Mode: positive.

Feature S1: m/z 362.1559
263.087, 100 "C9H15N2O7+ loss of C5H9NO"
72.081, 87 "C4H10N+"
130.050, 36 "C5H8NO3+"
148.060, 31 "C5H10NO4+"
84.044, 20 "C4H6NO+"
217.082, 20 "C8H13N2O5+ loss of C6H11NO3"
70.029, 19 "C3H4NO+"
102.055, 18 "C4H8NO2+"
362.156, 17 "precursor"
215.103, 15 "C9H15N2O4+ loss of C5H9NO4"
245.077, 8 "C9H13N2O6+ loss of C5H11NO2"
88.039, 5 "C3H6NO2+"
182.045, 5 "C8H8NO4+ loss of C6H16N2O4"
228.050, 5 "C9H10NO6+ loss of C5H14N2O2"
-> Tentatively Val-Asp-Glu, CC(C)C(N)C(=O)NC(CC(=O)O)C(=O)NC(CCC(=O)O)C(=O)O or a related isomer (C14H23N3O8, [M+H]+). Eluted at 1.9 min.
Ranked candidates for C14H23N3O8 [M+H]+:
- Val-Asp-Glu, CC(C)C(N)C(=O)NC(CC(=O)O)C(=O)NC(CCC(=O)O)C(=O)O (0.26)
- CC(C)C(N)C(=O)NC(CC(=O)NC(CCC(=O)O)C(=O)O)C(=O)O (in silico) (0.04)
- not listed (0.70)

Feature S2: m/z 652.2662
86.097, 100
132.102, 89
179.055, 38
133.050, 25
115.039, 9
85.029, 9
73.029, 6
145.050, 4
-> Low-mass fragments fit 132.102 C6H14NO2+, 115.039 C5H7O3+, 86.097 C5H12N+, 85.029 C4H5O2+, 73.029 C3H5O2+. Eluted at 2.0 min.

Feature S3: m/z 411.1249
327.082, 100 "C13H15N2O8+ loss of CH8O4"
108.044, 33 "C6H6NO+"
375.104, 32 "C14H19N2O10+ loss of 2 H2O"
150.055, 26 "C8H8NO2+"
81.034, 26 "C5H5O+"
194.045, 22 "C9H8NO4+"
70.029, 22 "C3H4NO+"
313.102, 20 "C13H17N2O7+ loss of CH6O5"
122.060, 16 "C7H8NO+"
88.039, 15 "C3H6NO2+"
134.045, 13 "C4H8NO4+"
283.092, 10 "C12H15N2O6+ loss of C2H8O6"
95.049, 10 "C6H7O+"
134.060, 10 "C8H8NO+"
249.070, 9
357.093, 9 "C14H17N2O9+ loss of 3 H2O"
166.050, 8 "C8H8NO3+"
203.066, 8 "C7H11N2O5+"
-> C14H23N2O12+; most likely C14H22N2O12 as [M+H]+. No structure assigned. Eluted at 2.4 min.

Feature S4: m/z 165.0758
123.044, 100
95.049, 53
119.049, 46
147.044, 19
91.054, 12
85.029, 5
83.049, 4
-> C6H13O5+; most likely C6H12O5 as [M+H]+. No structure assigned. Much of the strong signal is not assigned to this ion. Eluted at 2.3 min.

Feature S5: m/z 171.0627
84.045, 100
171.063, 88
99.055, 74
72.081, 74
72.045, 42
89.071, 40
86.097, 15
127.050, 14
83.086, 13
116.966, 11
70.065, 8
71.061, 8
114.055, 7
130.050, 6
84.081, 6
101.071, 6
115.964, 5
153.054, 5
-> Low-mass fragments fit 130.050 C5H8NO3+, 127.050 C5H7N2O2+, 114.055 C5H8NO2+, 101.071 C4H9N2O+, 99.055 C4H7N2O+, 89.071 C3H9N2O+. Eluted at 2.5 min.

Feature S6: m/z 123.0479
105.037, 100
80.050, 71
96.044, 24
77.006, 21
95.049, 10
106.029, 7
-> Losses from the precursor: H2O to 105.037, C2H6O to 77.006. Eluted at 1.7 min.

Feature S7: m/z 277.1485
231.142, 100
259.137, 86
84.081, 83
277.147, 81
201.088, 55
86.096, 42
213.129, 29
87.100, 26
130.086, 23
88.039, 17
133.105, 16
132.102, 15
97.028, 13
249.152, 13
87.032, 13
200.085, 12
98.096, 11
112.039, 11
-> Losses from the precursor: CH2O2 to 231.142. Low-mass fragments fit 98.096 C6H12N+, 86.096 C5H12N+, 84.081 C5H10N+. Eluted at 2.1 min.

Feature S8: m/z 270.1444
70.065, 100 "C4H8N+"
127.087, 35 "C6H11N2O+ loss of C6H9NO3"
173.092, 34 "C7H13N2O3+ loss of C5H7NO"
116.071, 32 "C5H10NO2+ loss of C7H10N2O2"
155.082, 31 "C7H11N2O2+ loss of C5H9NO2"
270.146, 15 "precursor"
136.062, 7
211.144, 4 "C11H19N2O2+ loss of CHNO2"
-> [M+H]+ of C12H19N3O4; probably Gly-Pro-Pro, NCC(=O)N1CCCC1C(=O)N1CCCC1C(=O)O or a near isomer. Eluted at 2.1 min.
Ranked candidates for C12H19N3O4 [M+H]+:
- Gly-Pro-Pro, NCC(=O)N1CCCC1C(=O)N1CCCC1C(=O)O (0.78)
- not listed (0.22)

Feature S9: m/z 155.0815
155.082, 100 "precursor"
81.070, 37 "C6H9+ loss of CH2N2O2"
70.065, 30 "C4H8N+ loss of C3H3NO2"
127.087, 23 "C6H11N2O+ loss of CO"
109.065, 19
79.054, 16 "C6H7+ loss of CH4N2O2"
137.060, 13
82.065, 11 "C5H8N+ loss of C2H3NO2"
91.054, 10
95.049, 9 "C6H7O+ loss of CH4N2O"
99.092, 7 "C5H11N2+ loss of C2O2"
93.070, 2
112.039, 2 "C5H6NO2+ loss of C2H5N"
85.040, 2 "C3H5N2O+ loss of C4H6O"
72.937, 2
-> C7H11N2O2+; most likely C7H10N2O2 as [M+H]+. No structure assigned. This scan alone may not settle the call. Eluted at 2.4 min.
Ranked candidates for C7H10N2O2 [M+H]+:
- Cyclo-prolylglycine, O=C1NCC(=O)N2CCCC12 (0.20)
- not listed (0.80)

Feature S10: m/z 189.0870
130.050, 100 "C5H8NO3+ loss of C2H5NO"
86.097, 63 "C5H12N+ loss of C2HNO4"
84.045, 45 "C4H6NO+ loss of C3H7NO3"
132.102, 7
151.018, 5
84.081, 5 "C5H10N+ loss of C2H3NO4"
143.118, 5
-> Tentatively Aceglutamide, CC(=O)NC(CCC(N)=O)C(=O)O or a related isomer (C7H12N2O4, [M+H]+). Eluted at 2.4 min.
Ranked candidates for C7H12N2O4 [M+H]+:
- Aceglutamide, CC(=O)NC(CCC(N)=O)C(=O)O (0.35)
- not listed (0.65)

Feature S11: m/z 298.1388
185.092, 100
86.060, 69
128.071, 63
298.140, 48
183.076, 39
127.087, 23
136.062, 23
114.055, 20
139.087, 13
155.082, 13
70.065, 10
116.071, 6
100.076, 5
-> Low-mass fragments fit 155.082 C7H11N2O2+, 139.087 C7H11N2O+, 136.062 C5H6N5+, 128.071 C6H10NO2+, 127.087 C6H11N2O+, 116.071 C5H10NO2+, 114.055 C5H8NO2+, 100.076 C5H10NO+, 86.060 C4H8NO+, 70.065 C4H8N+. Eluted at 2.0 min.

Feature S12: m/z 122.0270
76.022, 100 "C2H6NS+ loss of CH2O2"
86.990, 26 "C3H3OS+ loss of H2O + NH3"
105.001, 22 "C3H5O2S+ loss of NH3"
97.008, 14
116.966, 6
-> [M+H]+ of C3H7NO2S; best candidate, uncertain: Cysteine, NC(CS)C(=O)O. Eluted at 2.4 min.
Ranked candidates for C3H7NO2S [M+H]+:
- Cysteine, NC(CS)C(=O)O (0.56)
- 2-(sulfanylamino)propanoic acid, CC(NS)C(=O)O (0.04)
- not listed (0.40)

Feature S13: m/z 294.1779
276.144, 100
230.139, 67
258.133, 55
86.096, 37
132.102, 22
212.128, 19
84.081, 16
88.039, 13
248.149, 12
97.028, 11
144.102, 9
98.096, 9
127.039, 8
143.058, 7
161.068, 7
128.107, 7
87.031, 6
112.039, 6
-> Low-mass fragments fit 144.102 C7H14NO2+, 132.102 C6H14NO2+, 128.107 C7H14NO+, 127.039 C6H7O3+, 112.039 C5H6NO2+, 98.096 C6H12N+, 97.028 C5H5O2+, 88.039 C3H6NO2+, 86.096 C5H12N+, 84.081 C5H10N+. Eluted at 2.3 min.

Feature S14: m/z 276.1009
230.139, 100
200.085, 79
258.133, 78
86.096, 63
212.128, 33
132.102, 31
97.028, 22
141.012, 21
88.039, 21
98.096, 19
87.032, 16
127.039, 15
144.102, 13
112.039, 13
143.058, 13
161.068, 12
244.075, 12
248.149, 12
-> Losses from the precursor: CH4O to 244.075. Low-mass fragments fit 144.102 C7H14NO2+, 132.102 C6H14NO2+, 127.039 C6H7O3+, 112.039 C5H6NO2+, 98.096 C6H12N+, 97.028 C5H5O2+, 88.039 C3H6NO2+, 86.096 C5H12N+. Eluted at 2.0 min.

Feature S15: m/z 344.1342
326.123, 100 "C15H20NO7+ loss of H2O"
308.112, 61 "C15H18NO6+ loss of 2 H2O"
280.118, 48 "C14H18NO5+ loss of CH2O2 + H2O"
148.076, 41 "C9H10NO+ loss of C6H12O7"
136.076, 37 "C8H10NO+"
165.055, 35 "C9H9O3+ loss of C6H13NO5"
123.044, 33 "C7H7O2+"
182.081, 29 "C9H12NO3+ loss of C6H10O5"
119.049, 18 "C8H7O+"
107.049, 17 "C7H7O+"
147.044, 15 "C9H7O2+ loss of C6H15NO6"
97.029, 15 "C5H5O2+"
194.081, 13 "C10H12NO3+ loss of C5H10O5"
238.975, 10
127.039, 10 "C6H7O3+"
144.066, 8 "C6H10NO3+"
121.065, 7 "C8H9O+"
225.967, 7
-> [M+H]+ of C15H21NO8; probably N-Fructosyl tyrosine, O=C(O)C(Cc1ccc(O)cc1)NCC1(O)OC(CO)C(O)C1O or a near isomer. Eluted at 2.3 min.
Ranked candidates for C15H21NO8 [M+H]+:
- N-(1-deoxy-fructopyranos-1-yl)-tyrosine betaine, O=C(O)C(Cc1ccc(O)cc1)NCC1(O)OCC(O)C(O)C1O (0.18)
- N-Fructosyl tyrosine, O=C(O)C(Cc1ccc(O)cc1)NCC1(O)OC(CO)C(O)C1O (0.17)
- O=C(O)C(Cc1ccc(O)cc1)NCC(=O)C(O)C(O)C(O)CO (0.03)
- not listed (0.62)

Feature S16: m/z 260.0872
185.056, 100 "C7H9N2O4+ loss of C2H5NO2"
143.045, 41 "C5H7N2O3+ loss of C4H7NO3"
115.050, 34 "C4H7N2O2+ loss of C5H7NO4"
85.040, 20 "C3H5N2O+ loss of C6H9NO5"
86.097, 5 "C5H12N+ loss of C4H2N2O6"
242.150, 5
84.045, 5 "C4H6NO+ loss of C5H8N2O5"
-> C9H14N3O6+; most likely C9H13N3O6 as [M+H]+. No structure assigned. Eluted at 2.0 min.

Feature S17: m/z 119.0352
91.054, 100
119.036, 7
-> Ion formula C5H3N4+; adduct and structure open. This ion alone may not settle the call. Eluted at 2.0 min.

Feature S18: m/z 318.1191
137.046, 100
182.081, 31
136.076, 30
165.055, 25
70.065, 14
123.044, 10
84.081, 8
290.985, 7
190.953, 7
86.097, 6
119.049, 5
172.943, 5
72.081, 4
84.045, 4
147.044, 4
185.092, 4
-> Low-mass fragments fit 137.046 C5H5N4O+, 136.076 C8H10NO+, 123.044 C7H7O2+, 86.097 C5H12N+, 84.081 C5H10N+, 70.065 C4H8N+. Formula candidates: C14H24NO3S2+ (score 0.23, explains 80%); C14H16N5O4+ (score 0.18, explains 84%). Eluted at 2.1 min.

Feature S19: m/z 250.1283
138.055, 100 "C7H8NO2+ loss of C3H12O4"
126.055, 97 "C6H8NO2+ loss of C4H12O4"
84.045, 63 "C4H6NO+ loss of C6H14O5"
204.087, 26 "C8H14NO5+ loss of C2H6O"
144.066, 25 "C6H10NO3+ loss of C4H10O3"
168.066, 21 "C8H10NO3+ loss of C2H10O3"
186.076, 12 "C8H12NO4+ loss of C2H8O2"
96.044, 12 "C5H6NO+ loss of C5H14O5"
98.060, 10 "C5H8NO+ loss of C5H12O5"
122.027, 6
97.029, 6 "C5H5O2+ loss of C5H15NO4"
85.028, 5 "C4H5O2+ loss of C6H15NO4"
109.029, 5 "C6H5O2+ loss of C4H15NO4"
81.034, 4 "C5H5O+ loss of C5H15NO5"
-> Tentatively CCOC1OC(CO)C(O)C(O)C1NC(C)=O or a related isomer (C10H19NO6, [M+H]+). Likely class: Organooxygen compounds. Eluted at 2.5 min.
Ranked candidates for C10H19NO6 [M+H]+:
- CCOC1OC(CO)C(O)C(O)C1NC(C)=O (0.49)
- not listed (0.51)

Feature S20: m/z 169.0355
169.036, 100 "precursor"
141.041, 46 "C4H5N4O2+ loss of CO"
99.055, 27
126.030, 22 "C4H4N3O2+ loss of HNCO"
139.058, 12
152.009, 12
98.035, 8 "C3H4N3O+ loss of C2HNO2"
97.048, 6
96.044, 5
70.040, 5
127.050, 5
152.071, 4
70.065, 4
144.040, 3
96.020, 2 "C3H2N3O+ loss of C2H3NO2"
71.061, 2
-> [M+H]+ of C5H4N4O3; best candidate, uncertain: Uric acid, O=c1[nH]c(=O)c2[nH]c(O)nc2[nH]1. Eluted at 2.0 min.
Ranked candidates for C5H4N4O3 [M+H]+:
- Uric acid, O=c1[nH]c(=O)c2[nH]c(O)nc2[nH]1 (0.56)
- 2,4-dihydro-1H-pyrazolo[4,3-d]pyrimidine-3,5,7-trione, O=c1[nH]c(=O)c2[nH][nH]c(=O)c2[nH]1 (0.05)
- not listed (0.39)

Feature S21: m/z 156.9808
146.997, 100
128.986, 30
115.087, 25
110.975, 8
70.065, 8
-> Reads as metal adduct ion. Eluted at 2.5 min.

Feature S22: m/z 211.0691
211.069, 100 "precursor"
194.043, 34 "C7H9NNaO4+ loss of NH3"
70.066, 11 "C4H8N+ loss of C3H4NNaO4"
148.112, 9
152.032, 8 "C5H7NNaO3+ loss of C2H5NO"
175.124, 7
169.059, 6 "C5H10N2NaO3+ loss of C2H2O"
123.053, 6 "C4H8N2NaO+ loss of C3H4O3"
165.102, 6
183.065, 6
193.098, 6
84.081, 5 "C5H10N+ loss of C2H2NNaO4"
193.073, 5
137.046, 5
151.048, 5 "C5H8N2NaO2+ loss of C2H4O2"
86.097, 5 "C5H12N+ loss of C2NNaO4"
152.071, 3
148.977, 3
-> C7H12N2NaO4+; most likely C7H12N2O4 as [M+Na]+. No structure assigned. Eluted at 2.4 min.
Ranked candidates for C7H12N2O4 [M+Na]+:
- Aceglutamide, CC(=O)NC(CCC(N)=O)C(=O)O (0.25)
- not listed (0.75)

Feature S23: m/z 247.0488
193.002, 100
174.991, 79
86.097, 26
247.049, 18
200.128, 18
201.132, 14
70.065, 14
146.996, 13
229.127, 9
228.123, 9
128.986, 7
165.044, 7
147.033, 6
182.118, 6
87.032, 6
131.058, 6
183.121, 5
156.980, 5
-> Reads as metal adduct ion. Eluted at 2.4 min.

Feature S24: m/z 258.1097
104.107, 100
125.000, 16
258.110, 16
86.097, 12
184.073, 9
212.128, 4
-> Low-mass fragments fit 104.107 C5H14NO+, 86.097 C5H12N+. Formula candidates: C8H21NO6P+ (score 0.48, explains 82%); C10H21KNO4+ (score 0.18, explains 81%); C13H17NNaO3+ (score 0.09, explains 88%). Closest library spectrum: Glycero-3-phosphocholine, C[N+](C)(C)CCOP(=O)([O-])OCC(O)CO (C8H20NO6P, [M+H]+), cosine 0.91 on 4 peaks; too weak to name it. Eluted at 2.1 min.

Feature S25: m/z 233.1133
84.045, 100 "C4H6NO+ loss of C5H11NO4"
104.071, 88 "C4H10NO2+ loss of C5H7NO3"
74.060, 54 "C3H8NO+ loss of C6H9NO4"
170.081, 48 "C8H12NO3+ loss of CH5NO2"
130.050, 29 "C5H8NO3+ loss of C4H9NO2"
216.087, 22 "C9H14NO5+ loss of NH3"
86.097, 16 "C5H12N+ loss of C4H5NO5"
233.113, 15 "precursor"
132.102, 14 "C6H14NO2+ loss of C3H3NO3"
142.086, 8 "C7H12NO2+ loss of C2H5NO3"
187.144, 8
205.038, 5
104.107, 4 "C5H14NO+ loss of C4H3NO4"
187.028, 4
-> [M+H]+ of C9H16N2O5; best candidate, uncertain: gamma-Glutamyl-2-aminobutyric acid, CCC(NC(=O)CCC(N)C(=O)O)C(=O)O. Eluted at 2.4 min.
Ranked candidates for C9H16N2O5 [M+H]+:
- gamma-Glutamyl-2-aminobutyric acid, CCC(NC(=O)CCC(N)C(=O)O)C(=O)O (0.51)
- CC(CNC(=O)CCC(N)C(=O)O)C(=O)O (0.03)
- not listed (0.46)

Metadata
Sample origin: Penicillium
Instrument: Q Exactive
Study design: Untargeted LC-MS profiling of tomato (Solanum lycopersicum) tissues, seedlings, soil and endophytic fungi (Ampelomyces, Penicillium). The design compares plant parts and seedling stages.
Extract: methanol-water (1:1)
Material: fungal Mycelia
Time: 1 month
Method: Scherzo column, positive ESI, Q Exactive
Title: Tomato Endophyte Positive Mode
